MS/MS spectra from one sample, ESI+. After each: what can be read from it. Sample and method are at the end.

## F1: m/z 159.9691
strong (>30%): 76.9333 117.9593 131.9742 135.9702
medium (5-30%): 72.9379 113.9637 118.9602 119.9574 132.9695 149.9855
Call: Reads as inorganic or metal-containing ion. Estimated probability 0.80. Retention 2.6 min.

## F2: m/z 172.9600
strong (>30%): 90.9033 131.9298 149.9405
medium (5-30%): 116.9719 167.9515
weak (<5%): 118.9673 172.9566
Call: Reads as inorganic or metal-containing ion. Estimated probability 0.80. Retention 2.7 min.

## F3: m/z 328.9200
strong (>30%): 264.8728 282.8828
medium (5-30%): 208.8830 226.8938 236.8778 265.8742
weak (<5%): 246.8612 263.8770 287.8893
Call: Reads as inorganic or metal-containing ion. Estimated probability 0.80. Retention 2.2 min.

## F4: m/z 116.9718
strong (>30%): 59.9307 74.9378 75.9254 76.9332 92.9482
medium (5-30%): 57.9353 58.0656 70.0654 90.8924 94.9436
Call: Reads as inorganic or metal-containing ion. Estimated probability 0.80. Retention 3.3 min.

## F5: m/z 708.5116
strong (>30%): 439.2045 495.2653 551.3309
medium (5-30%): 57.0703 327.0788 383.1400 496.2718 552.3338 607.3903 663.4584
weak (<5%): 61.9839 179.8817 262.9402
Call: Tentative formulas, best first: C44H71NO4P+ (score 0.09, explains 83%). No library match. Retention 3.1 min.

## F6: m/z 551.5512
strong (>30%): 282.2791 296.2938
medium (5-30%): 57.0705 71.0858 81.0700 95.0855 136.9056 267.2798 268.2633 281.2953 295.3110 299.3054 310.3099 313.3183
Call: [M+H]+ of C35H70N2O2; a weak lead is N-[2-(hexadecanoylamino)ethyl]heptadecanamide, CCCCCCCCCCCCCCCCC(=O)NCCNC(=O)CCCCCCCCCCCCCCC or something close to it. Estimated probability 0.55. Retention 3.6 min.
Chance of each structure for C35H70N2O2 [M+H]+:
- N-[2-(hexadecanoylamino)ethyl]heptadecanamide, CCCCCCCCCCCCCCCCC(=O)NCCNC(=O)CCCCCCCCCCCCCCC, p=0.55
- N-[3-(hexadecanoylamino)propyl]hexadecanamide, CCCCCCCCCCCCCCCC(=O)NCCCNC(=O)CCCCCCCCCCCCCCC, p=0.08
- other, p=0.37
Annotated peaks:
- 57.0705 C4H9+
- 71.0858 C5H11+
- 81.0700 C6H9+
- 95.0855 C7H11+
- 267.2798 C17H35N2+
- 268.2633 C17H34NO+
- 281.2953 C18H37N2+
- 282.2791 C18H36NO+
- 295.3110 C19H39N2+
- 296.2938 C19H38NO+
- 299.3054 C18H39N2O+
- 310.3099 C20H40NO+

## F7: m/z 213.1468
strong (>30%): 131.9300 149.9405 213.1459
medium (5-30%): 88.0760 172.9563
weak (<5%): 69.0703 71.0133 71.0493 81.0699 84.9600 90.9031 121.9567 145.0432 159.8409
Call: Reads as inorganic or metal-containing ion. Estimated probability 0.80. Retention 2.2 min.

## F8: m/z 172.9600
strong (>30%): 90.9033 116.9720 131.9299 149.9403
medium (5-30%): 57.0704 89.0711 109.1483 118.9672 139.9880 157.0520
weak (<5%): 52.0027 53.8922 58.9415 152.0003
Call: Reads as inorganic or metal-containing ion. Estimated probability 0.80. Retention 3.3 min.

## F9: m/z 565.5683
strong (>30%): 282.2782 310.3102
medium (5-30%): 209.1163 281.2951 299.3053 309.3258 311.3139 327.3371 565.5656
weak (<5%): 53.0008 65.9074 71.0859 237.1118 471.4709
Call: [M+H]+ of C36H72N2O2; a weak lead is N-[2-(hexadecanoylamino)ethyl]octadecanamide, CCCCCCCCCCCCCCCCCC(=O)NCCNC(=O)CCCCCCCCCCCCCCC or something close to it. Likely class: Fatty Acyls. Estimated probability 0.52. Retention 2.8 min.
Chance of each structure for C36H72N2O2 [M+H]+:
- N-[2-(hexadecanoylamino)ethyl]octadecanamide, CCCCCCCCCCCCCCCCCC(=O)NCCNC(=O)CCCCCCCCCCCCCCC, p=0.43
- other, p=0.57
Annotated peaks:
- 281.2951 C18H37N2+
- 282.2782 C18H36NO+
- 299.3053 C18H39N2O+
- 309.3258 C20H41N2+
- 310.3102 C20H40NO+
- 327.3371 C20H43N2O+
- 565.5656 C36H73N2O2+ (precursor)

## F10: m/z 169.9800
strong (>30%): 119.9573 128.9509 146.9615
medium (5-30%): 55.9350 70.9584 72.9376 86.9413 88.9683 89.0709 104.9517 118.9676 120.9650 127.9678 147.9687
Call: Reads as inorganic or metal-containing ion. Estimated probability 0.80. Retention 3.8 min.

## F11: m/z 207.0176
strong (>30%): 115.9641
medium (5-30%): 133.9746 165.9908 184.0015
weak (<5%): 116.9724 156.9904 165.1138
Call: Reads as inorganic or metal-containing ion. A better scan would help confirm this. Estimated probability 0.78. Retention 2.9 min.

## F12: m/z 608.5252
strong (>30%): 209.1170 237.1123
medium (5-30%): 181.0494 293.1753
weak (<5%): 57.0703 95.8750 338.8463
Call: Tentative composition C37H70NO5+. Estimated probability 0.59. Retention 2.7 min.
Annotated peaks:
- 57.0703 C4H9+
- 181.0494 C9H9O4+
- 209.1170 C12H17O3+
- 237.1123 C13H17O4+
- 293.1753 C17H25O4+

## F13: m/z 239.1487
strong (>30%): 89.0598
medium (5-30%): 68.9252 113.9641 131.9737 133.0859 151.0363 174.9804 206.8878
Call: Likely pentaethylene glycol, OCCOCCOCCOCCOCCO (C10H22O6, [M+H]+). Estimated probability 0.71. Retention 3.2 min.
Chance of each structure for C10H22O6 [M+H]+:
- pentaethylene glycol, OCCOCCOCCOCCOCCO, p=0.71
- other, p=0.29
Annotated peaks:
- 89.0598 C4H9O2+ from *CCOCCO
- 133.0859 C6H13O3+ from *CCOCCOCCO

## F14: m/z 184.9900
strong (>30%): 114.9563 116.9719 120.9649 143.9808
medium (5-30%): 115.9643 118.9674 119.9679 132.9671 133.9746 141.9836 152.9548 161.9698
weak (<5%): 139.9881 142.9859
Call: Reads as inorganic or metal-containing ion. Estimated probability 0.80. Retention 4.1 min.

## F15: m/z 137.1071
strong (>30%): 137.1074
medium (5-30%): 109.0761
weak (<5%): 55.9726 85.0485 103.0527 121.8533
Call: C8H13N2+; most likely C8H12N2 as [M+H]+. No structure assigned. Retention 4.3 min.

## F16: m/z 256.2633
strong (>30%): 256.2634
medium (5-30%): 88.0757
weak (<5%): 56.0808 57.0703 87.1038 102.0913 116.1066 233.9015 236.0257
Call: [M+H]+ of C16H33NO; probably Palmitamide, CCCCCCCCCCCCCCCC(N)=O or a near isomer. Likely class: Fatty Acyls. Estimated probability 0.70. Retention 2.7 min.
Chance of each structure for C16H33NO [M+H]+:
- Palmitamide, CCCCCCCCCCCCCCCC(N)=O, p=0.70
- other, p=0.30
Annotated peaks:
- 57.0703 C4H9+ (C12H25NO lost)
- 88.0757 C4H10NO+ (C12H24 lost)
- 102.0913 C5H12NO+ (C11H22 lost)
- 116.1066 C6H14NO+ (C10H20 lost)
- 256.2634 C16H34NO+ (precursor)

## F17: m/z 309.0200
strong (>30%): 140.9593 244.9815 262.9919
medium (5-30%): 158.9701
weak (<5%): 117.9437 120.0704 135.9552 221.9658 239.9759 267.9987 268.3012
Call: Reads as inorganic or metal-containing ion. Estimated probability 0.80. Retention 3.4 min.

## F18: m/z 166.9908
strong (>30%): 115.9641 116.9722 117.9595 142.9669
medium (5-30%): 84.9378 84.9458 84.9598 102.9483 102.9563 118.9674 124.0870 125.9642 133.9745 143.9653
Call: Reads as inorganic or metal-containing ion. Estimated probability 0.80. Retention 2.5 min.

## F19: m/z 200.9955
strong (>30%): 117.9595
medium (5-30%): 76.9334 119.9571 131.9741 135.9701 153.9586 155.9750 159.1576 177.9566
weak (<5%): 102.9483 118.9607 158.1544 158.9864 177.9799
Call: Reads as inorganic or metal-containing ion. Estimated probability 0.80. Retention 2.3 min.

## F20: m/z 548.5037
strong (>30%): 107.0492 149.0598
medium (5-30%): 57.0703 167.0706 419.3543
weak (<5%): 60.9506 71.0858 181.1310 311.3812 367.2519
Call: [M+NH4]+ of C35H62O3; probably Irganox 1076, CCCCCCCCCCCCCCCCCCOC(=O)CCc1cc(C(C)(C)C)c(O)c(C(C)(C)C)c1 or a near isomer. Likely class: Fatty Acyls. Estimated probability 0.81. Retention 3.5 min.
Chance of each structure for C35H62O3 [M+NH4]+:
- Irganox 1076, CCCCCCCCCCCCCCCCCCOC(=O)CCc1cc(C(C)(C)C)c(O)c(C(C)(C)C)c1, p=0.81
- other, p=0.19
Annotated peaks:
- 57.0703 C4H9+
- 71.0858 C5H11+
- 107.0492 C7H7O+
- 149.0598 C9H9O2+
- 167.0706 C9H11O3+
- 419.3543 C27H47O3+ (C8H19N lost)

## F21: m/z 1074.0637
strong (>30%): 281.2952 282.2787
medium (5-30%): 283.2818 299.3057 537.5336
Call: Tentative composition C68H137N4O4+. Estimated probability 0.84. Retention 3.0 min.
Chance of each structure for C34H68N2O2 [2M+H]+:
- N-[2-(hexadecanoylamino)ethyl]hexadecanamide, CCCCCCCCCCCCCCCC(=O)NCCNC(=O)CCCCCCCCCCCCCCC, p=0.30
- 2-pentyl-N-[2-(2-pentylundecanoylamino)ethyl]undecanamide, CCCCCCCCCC(CCCCC)C(=O)NCCNC(=O)C(CCCCC)CCCCCCCCC, p=0.03
- CCCCCCCCCCCCCCCC(=O)NCC(C)CNC(=O)CCCCCCCCCCCCC (in silico), p=0.03
- other, p=0.64
Annotated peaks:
- 281.2952 C18H37N2+
- 282.2787 C18H36NO+
- 299.3057 C18H39N2O+

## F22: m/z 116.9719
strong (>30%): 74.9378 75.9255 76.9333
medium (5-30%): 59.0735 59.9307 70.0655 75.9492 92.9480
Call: Reads as inorganic or metal-containing ion. Estimated probability 0.80. Retention 3.8 min.

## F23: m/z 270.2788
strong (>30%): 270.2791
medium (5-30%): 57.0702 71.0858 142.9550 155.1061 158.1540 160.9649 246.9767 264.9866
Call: C17H36NO+; most likely C17H35NO as [M+H]+. No structure assigned. Retention 2.8 min.

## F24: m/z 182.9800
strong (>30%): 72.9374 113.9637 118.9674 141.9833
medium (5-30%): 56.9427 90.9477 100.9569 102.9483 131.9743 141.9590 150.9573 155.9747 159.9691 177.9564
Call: Reads as inorganic or metal-containing ion. Estimated probability 0.80. Retention 2.6 min.

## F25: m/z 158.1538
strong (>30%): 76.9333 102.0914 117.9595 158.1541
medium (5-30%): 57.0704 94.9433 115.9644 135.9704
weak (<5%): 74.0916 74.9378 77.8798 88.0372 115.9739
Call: Tentative composition C9H20NO+. Retention 3.1 min.

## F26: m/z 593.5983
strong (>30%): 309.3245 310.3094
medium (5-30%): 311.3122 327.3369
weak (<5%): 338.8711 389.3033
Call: [M+H]+ of C38H76N2O2; a weak lead is CCCCCCCCCCCCCCCCCC(=O)NCCNC(=O)CCCCCCCCCCCCCCCCC or something close to it. Estimated probability 0.52. Retention 4.1 min.
Chance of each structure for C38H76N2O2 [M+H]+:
- CCCCCCCCCCCCCCCCCC(=O)NCCNC(=O)CCCCCCCCCCCCCCCCC, p=0.44
- other, p=0.56
Annotated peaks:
- 310.3094 C20H40NO+
- 327.3369 C20H43N2O+

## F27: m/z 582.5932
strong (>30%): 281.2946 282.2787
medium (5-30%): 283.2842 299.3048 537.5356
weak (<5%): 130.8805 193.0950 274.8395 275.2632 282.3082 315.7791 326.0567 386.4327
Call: C36H76N3O2+; most likely C36H72N2O2 as [M+NH4]+. No structure assigned. Estimated probability 0.75. Retention 3.0 min.
Chance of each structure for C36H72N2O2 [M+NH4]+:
- N-[2-(hexadecanoylamino)ethyl]octadecanamide, CCCCCCCCCCCCCCCCCC(=O)NCCNC(=O)CCCCCCCCCCCCCCC, p=0.38
- other, p=0.62
Annotated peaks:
- 281.2946 C18H37N2+
- 282.2787 C18H36NO+
- 299.3048 C18H39N2O+
- 537.5356 C34H69N2O2+ (C2H7N lost)

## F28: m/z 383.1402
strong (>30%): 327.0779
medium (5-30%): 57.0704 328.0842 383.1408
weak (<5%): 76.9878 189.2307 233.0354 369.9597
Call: [M+H]+ of C22H23O4P; a weak lead is (2-tert-butylphenyl) diphenyl phosphate, CC(C)(C)c1ccccc1OP(=O)(Oc1ccccc1)Oc1ccccc1 or something close to it. Estimated probability 0.51. Retention 3.2 min.
Chance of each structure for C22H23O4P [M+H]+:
- (2-tert-butylphenyl) diphenyl phosphate, CC(C)(C)c1ccccc1OP(=O)(Oc1ccccc1)Oc1ccccc1, p=0.16
- (4-tert-butylphenyl) diphenyl phosphate, CC(C)(C)c1ccc(OP(=O)(Oc2ccccc2)Oc2ccccc2)cc1, p=0.16
- other, p=0.68
Annotated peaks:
- 57.0704 C4H9+
- 233.0354 C12H10O3P+ (C10H14O lost)
- 327.0779 C18H16O4P+ (C4H8 lost)
- 383.1408 C22H24O4P+ (precursor)

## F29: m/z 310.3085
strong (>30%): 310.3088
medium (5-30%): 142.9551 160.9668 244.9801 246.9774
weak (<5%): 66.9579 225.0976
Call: The ion is C20H40NO+. May be an in-source fragment. Retention 4.3 min.

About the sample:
Acquired on: Q Exactive
Run type: blank
Study: ABX 3D Mouse Plates 22-28
Repository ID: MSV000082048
